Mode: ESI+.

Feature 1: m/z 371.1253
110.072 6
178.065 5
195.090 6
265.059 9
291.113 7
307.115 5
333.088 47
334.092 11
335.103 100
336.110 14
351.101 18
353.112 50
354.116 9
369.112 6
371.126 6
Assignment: The ion is C19H19N2O6+. RT 3.2 min.

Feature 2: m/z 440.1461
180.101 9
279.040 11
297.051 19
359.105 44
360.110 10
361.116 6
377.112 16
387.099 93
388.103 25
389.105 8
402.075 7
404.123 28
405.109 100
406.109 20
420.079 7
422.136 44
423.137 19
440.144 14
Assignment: Neutral losses: H2O to 422.136, H2O + NH3 to 405.109. Formula candidates: C22H22N3O7+ 0.64. Top candidate: [M+H]+ of C22H21N3O7. Assuming C22H22N3O7+: peaks explained: 422.136 C22H20N3O6+, 405.109 C22H17N2O6+, 387.099 C22H15N2O5+, 359.105 C21H15N2O4+, 297.051 C15H9N2O5+. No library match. RT 3.4 min.

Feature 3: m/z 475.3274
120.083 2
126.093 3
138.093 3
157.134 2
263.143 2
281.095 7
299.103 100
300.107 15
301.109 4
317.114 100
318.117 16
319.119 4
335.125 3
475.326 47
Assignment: The ion is C24H44N4NaO4+. This ion alone may not settle the call. Much of the strong signal is not assigned to this ion. RT 3.4 min.

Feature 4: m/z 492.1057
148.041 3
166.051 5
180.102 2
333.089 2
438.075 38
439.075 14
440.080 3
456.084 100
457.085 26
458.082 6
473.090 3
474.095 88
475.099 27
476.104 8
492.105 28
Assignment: Neutral losses: 3 H2O to 438.075. No formula scored well. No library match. RT 3.6 min.

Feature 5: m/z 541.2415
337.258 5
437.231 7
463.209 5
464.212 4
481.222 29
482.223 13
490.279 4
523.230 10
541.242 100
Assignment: Tentative composition C28H38NaO9+. A better scan would help confirm this. RT 4.7 min.

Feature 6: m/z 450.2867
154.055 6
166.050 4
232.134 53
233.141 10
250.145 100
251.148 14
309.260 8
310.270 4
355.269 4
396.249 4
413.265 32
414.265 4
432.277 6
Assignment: Tentative composition C25H40NO6+. A better scan would help confirm this. (p = 0.89). RT 5.6 min.
Annotated peaks: m/z 232.134 C14H18NO2+ | m/z 250.145 C14H20NO3+ | m/z 309.260 C23H33+ | m/z 432.277 C25H38NO5+ (H2O lost)

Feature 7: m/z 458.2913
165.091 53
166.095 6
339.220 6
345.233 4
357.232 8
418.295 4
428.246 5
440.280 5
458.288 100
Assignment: Likely formula C25H41NO5 ([M+Na]+, ion C25H41NNaO5+). This ion alone may not settle the call. (p = 0.74). RT 7.1 min.
Annotated peaks: m/z 165.091 C10H13O2+ | m/z 339.220 C19H31O5+ | m/z 357.232 C22H31NO3+• | m/z 440.280 C25H39NNaO4+ (H2O lost) | m/z 458.288 precursor

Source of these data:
Organism: Homo sapiens
Acquired on: impact
Study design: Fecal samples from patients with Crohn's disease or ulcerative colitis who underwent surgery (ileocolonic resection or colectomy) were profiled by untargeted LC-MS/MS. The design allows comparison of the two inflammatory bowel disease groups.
This injection: treatment: surgery (ileocolonic resection or colectomy); material: feces; clinical group: ulcerative colitis
Title: SEED Grants - IBD Fecal
